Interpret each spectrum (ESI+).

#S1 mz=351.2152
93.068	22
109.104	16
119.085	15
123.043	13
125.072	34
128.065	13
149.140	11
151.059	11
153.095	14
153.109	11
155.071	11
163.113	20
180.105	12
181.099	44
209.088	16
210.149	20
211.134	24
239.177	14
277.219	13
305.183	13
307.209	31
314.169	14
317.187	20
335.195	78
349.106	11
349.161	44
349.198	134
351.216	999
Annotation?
Best ion formula, uncertain: C18H32NaO5+. A better scan would help confirm this. Observed at 3.3 min.

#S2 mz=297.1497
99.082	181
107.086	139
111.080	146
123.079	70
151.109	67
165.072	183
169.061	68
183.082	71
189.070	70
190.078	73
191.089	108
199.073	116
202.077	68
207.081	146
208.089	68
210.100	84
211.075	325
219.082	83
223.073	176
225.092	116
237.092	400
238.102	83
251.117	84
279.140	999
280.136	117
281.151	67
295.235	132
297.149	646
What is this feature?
Best ion formula, uncertain: C19H21O3+. Observed at 3.3 min.

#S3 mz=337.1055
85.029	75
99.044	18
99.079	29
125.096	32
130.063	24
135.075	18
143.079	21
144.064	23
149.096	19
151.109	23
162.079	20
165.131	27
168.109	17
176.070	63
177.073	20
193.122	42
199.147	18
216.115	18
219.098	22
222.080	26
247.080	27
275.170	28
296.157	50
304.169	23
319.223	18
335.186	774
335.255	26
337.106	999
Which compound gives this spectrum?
Best ion formula, uncertain: C18H18NaO5+. Another ion of the same compound would help confirm this. Observed at 3.3 min.

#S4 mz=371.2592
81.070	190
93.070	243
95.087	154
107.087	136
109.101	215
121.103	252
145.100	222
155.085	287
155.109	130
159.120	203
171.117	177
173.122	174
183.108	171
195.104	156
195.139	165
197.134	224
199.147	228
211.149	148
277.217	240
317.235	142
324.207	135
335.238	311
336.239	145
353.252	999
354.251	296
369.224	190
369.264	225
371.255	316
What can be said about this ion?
The ion is C24H35O3+. Observed at 3.3 min.

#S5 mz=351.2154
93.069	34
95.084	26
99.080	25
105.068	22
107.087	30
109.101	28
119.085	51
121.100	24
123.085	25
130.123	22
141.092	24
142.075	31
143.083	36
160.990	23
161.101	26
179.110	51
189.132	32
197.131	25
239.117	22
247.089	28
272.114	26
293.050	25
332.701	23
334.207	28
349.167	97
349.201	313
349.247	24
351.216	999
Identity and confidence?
Best ion formula, uncertain: C18H32NaO5+. A better scan would help confirm this. Observed at 3.3 min.

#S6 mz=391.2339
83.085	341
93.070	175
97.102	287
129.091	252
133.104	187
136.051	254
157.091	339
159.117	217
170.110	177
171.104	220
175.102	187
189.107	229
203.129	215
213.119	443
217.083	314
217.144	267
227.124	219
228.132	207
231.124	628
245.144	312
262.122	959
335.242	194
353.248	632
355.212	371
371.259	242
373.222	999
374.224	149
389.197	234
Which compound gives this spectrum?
Best ion formula, uncertain: C19H35O8+. Much of the strong signal is not assigned to this ion. Observed at 3.3 min.

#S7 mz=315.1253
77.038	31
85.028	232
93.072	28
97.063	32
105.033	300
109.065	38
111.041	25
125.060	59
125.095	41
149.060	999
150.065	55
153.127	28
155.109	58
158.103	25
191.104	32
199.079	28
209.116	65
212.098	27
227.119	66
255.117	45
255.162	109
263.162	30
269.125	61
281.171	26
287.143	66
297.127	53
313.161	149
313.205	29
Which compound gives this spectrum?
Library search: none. No confident formula. Low-mass fragments fit 125.060 C7H9O2+, 85.028 C4H5O2+. Observed at 3.4 min.

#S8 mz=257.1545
79.053	110	C6H7+
81.070	204	C6H9+
83.084	119
85.028	999	C4H5O2+
88.039	316
91.054	100	C7H7+
93.070	190	C7H9+
95.047	67
95.086	326	C7H11+
103.038	71
105.001	92
105.071	113	C8H9+
107.048	230
109.102	186	C8H13+
119.050	80	C8H7O+
119.085	136
121.066	72	C8H9O+
123.117	78	C9H15+
130.085	122
133.065	126	C9H9O+
133.102	64	C10H13+
144.103	239
148.093	101
149.131	96
155.098	170
162.113	745
163.118	84
169.114	141
What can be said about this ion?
Best ion formula, uncertain: C17H21O2+. A better scan would help confirm this. (p = 0.90). Observed at 3.4 min.

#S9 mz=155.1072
81.032	127
81.069	123
82.074	67
83.085	49	C6H11+ loss of C3H4O2
85.028	157	C4H5O2+ loss of C5H10
93.073	42
95.085	680	C7H11+ loss of C2H4O2
97.031	39
99.081	180	C6H11O+ loss of C3H4O
100.967	42
101.060	41	C5H9O2+ loss of C4H6
109.100	336
113.060	42	C6H9O2+ loss of C3H6
113.963	138
119.085	181	C9H11+ loss of 2 H2O
120.040	43
127.030	54
127.111	77	C8H15O+ loss of CO
128.120	50
133.142	54
133.968	43
137.094	195
138.095	49
142.053	79
144.102	52
149.976	36
153.067	42
155.107	999	C9H15O2+ precursor
Annotation?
Ion C9H15O2+, likely [M+H]+ of C9H14O2; structure open. A better scan would help confirm this. (p = 0.86). Observed at 3.4 min.
Structure candidates for C9H14O2 [M+H]+, most likely first: 5-pent-1-enyloxolan-2-one, CCCC=CC1CCC(=O)O1: 0.13; 5-(3-methylbut-1-enyl)oxolan-2-one, CC(C)C=CC1CCC(=O)O1: 0.04; not listed: 0.83

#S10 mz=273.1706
79.052	149
81.069	142	C6H9+
83.087	240	C6H11+
91.055	92
93.068	86
95.086	95	C7H11+
97.100	276
105.059	60
107.085	385	C8H11+
117.072	65
125.096	999	C8H13O+
126.096	87
135.081	226	C9H11O+
139.119	61
149.057	61
149.095	71	C10H13O+
153.091	247	C9H13O2+
171.106	339
171.142	225
181.081	59
181.119	62
183.078	102
189.112	592	C9H17O4+ loss of C5H8O
190.118	140
199.135	166
217.145	697
226.217	226
273.172	667	C14H25O5+ precursor
Which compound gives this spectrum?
Best ion formula, uncertain: C14H25O5+. A better scan would help confirm this. (p = 0.90). Observed at 3.4 min.

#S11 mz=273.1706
79.053	71	C6H7+
81.071	74	C6H9+
83.085	157	C6H11+
91.056	46
97.102	372	C7H13+
107.085	154	C8H11+
109.100	55	C8H13+
117.068	48
125.097	854	C8H13O+
126.100	102
131.085	42
135.081	232	C9H11O+
143.107	87	C8H15O2+
153.041	39
153.092	294	C9H13O2+
155.109	42
171.102	338	C9H15O3+
171.141	229
172.106	63
173.113	38
181.124	55
189.115	494
199.133	156	C11H19O3+ loss of C3H6O2
217.145	549
218.148	92
226.220	81
250.136	43
273.171	999	C14H25O5+ precursor
Best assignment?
Ion C14H25O5+, likely [M+H]+ of C14H24O5; structure open. (p = 0.82). Observed at 3.4 min.

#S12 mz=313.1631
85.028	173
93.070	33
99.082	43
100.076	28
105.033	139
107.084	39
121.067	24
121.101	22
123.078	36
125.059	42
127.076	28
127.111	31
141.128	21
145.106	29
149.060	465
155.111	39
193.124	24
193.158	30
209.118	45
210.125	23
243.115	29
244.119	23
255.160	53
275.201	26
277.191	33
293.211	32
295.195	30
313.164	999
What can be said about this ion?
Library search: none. No confident formula. Low-mass fragments fit 127.076 C7H11O2+, 100.076 C5H10NO+, 93.070 C7H9+, 85.028 C4H5O2+. Observed at 3.4 min.

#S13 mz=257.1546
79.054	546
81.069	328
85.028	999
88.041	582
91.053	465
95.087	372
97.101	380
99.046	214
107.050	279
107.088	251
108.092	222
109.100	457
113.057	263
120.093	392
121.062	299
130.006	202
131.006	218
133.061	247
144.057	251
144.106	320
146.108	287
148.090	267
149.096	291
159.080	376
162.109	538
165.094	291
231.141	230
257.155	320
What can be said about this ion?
[M+H]+ of C17H20O2; best candidate, uncertain: Bisphenol C, Cc1cc(C(C)(C)c2ccc(O)c(C)c2)ccc1O. Observed at 3.4 min.

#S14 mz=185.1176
75.027	145
79.055	152	C6H7+
81.069	122
83.050	154	C5H7O+
83.085	544	C6H11+
84.092	63
91.057	59
97.102	450	C7H13+ loss of C3H4O3
107.085	139	C8H11+ loss of C2H6O3
109.071	63
111.082	170
113.962	59
115.073	55
115.113	123	C7H15O+ loss of C3H2O2
125.096	999	C8H13O+ loss of C2H4O2
135.078	87
138.047	54
139.076	119	C8H11O2+ loss of C2H6O
145.107	97
153.096	83
155.067	62
157.081	56
157.122	98	C9H17O2+ loss of CO
160.056	64
161.064	59
163.116	148
174.061	58
181.130	81
What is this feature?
Ion C10H17O3+, likely [M+H]+ of C10H16O3; structure open. (p = 0.88). Observed at 3.4 min.
Structure candidates, most likely first: 1-Acetylcyclohexyl acetate, CC(=O)OC1(C(C)=O)CCCCC1 as [M+H]+: 0.21; methyl 2,2-dimethyl-4-oxocyclohexane-1-carboxylate, COC(=O)C1CCC(=O)CC1(C)C as [M+H]+: 0.10; COC(=O)CCCCCCCC(=O)O as [M+H-H2O]+: 0.08; methyl 3-[(1R)-1-methyl-2-oxocyclopentyl]propanoate, COC(=O)CCC1(C)CCCC1=O as [M+H]+: 0.05; not listed: 0.56

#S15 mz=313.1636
79.054	70	C6H7+
85.028	774	C4H5O2+
86.033	54
105.032	199	C5H6NaO+
105.069	80
107.084	62
109.100	52
123.120	67
125.061	112
125.097	78	C8H13O+
127.113	60
131.080	60
132.102	52
135.119	88
149.060	999	C9H9O2+
150.064	91
153.131	49
181.121	49	C9H18NaO2+
191.106	53
209.118	147	C12H17O3+
210.116	51
222.184	59
255.162	193
278.179	51
293.209	53
295.196	94
311.083	52
313.161	475	C14H26NaO6+ precursor
What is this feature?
Ion C14H26NaO6+, likely [M+Na]+ of C14H26O6; structure open. Another ion of the same compound would help confirm this. (p = 0.85). Observed at 3.4 min.

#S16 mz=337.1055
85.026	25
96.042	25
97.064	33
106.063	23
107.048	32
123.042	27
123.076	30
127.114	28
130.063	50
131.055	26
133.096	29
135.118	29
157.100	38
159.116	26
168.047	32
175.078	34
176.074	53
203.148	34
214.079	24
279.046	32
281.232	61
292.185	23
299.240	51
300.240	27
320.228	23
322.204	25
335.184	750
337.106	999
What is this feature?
The ion is C18H18NaO5+. Another ion of the same compound would help confirm this. Observed at 3.4 min.

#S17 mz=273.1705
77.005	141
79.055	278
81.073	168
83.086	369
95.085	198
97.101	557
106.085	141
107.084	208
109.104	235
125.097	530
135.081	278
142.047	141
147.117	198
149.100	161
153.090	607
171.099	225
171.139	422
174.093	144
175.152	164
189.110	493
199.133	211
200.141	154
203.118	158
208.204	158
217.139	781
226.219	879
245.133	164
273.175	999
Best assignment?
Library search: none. No confident formula. Low-mass fragments fit 171.139 C10H19O2+, 125.097 C8H13O+, 97.101 C7H13+, 95.085 C7H11+, 83.086 C6H11+, 79.055 C6H7+. Observed at 3.4 min.

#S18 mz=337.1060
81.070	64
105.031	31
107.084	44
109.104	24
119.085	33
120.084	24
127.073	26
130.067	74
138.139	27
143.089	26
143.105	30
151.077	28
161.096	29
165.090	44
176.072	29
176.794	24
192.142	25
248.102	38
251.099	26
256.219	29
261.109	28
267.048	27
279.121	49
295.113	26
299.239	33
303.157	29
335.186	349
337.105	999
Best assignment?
Best ion formula, uncertain: C18H18NaO5+. Another ion of the same compound would help confirm this. Observed at 3.4 min.

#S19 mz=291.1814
79.054	165	C6H7+
81.069	96	C6H9+
83.086	249	C6H11+
97.102	604	C7H13+
105.072	76
107.083	291
123.079	88
125.096	999	C8H13O+
126.098	126
135.084	226
145.101	89	C11H13+
153.089	165
156.093	72
165.091	150
171.103	182
171.140	248
172.014	89
189.115	248
190.124	103
199.133	224	C11H19O3+ loss of C3H8O3
200.137	114
217.144	942	C11H21O4+ loss of C3H6O2
218.149	119
227.130	523
245.138	484	C12H21O5+ loss of C2H6O
273.173	629
274.173	100
289.145	172
Annotation?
Best ion formula, uncertain: C14H27O6+. Another ion of the same compound would help confirm this. (p = 0.80). Observed at 3.4 min.

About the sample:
Species: Homo sapiens
Mass spectrometer: maXis
Study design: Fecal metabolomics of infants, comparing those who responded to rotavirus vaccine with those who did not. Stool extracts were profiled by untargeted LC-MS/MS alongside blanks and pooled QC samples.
Clinical group: rotavirus vaccine responder
Extract: 90% ethanol
Treatment: antibiotic use: <1 month
Material: stool
Cesarean delivery: No
Dataset: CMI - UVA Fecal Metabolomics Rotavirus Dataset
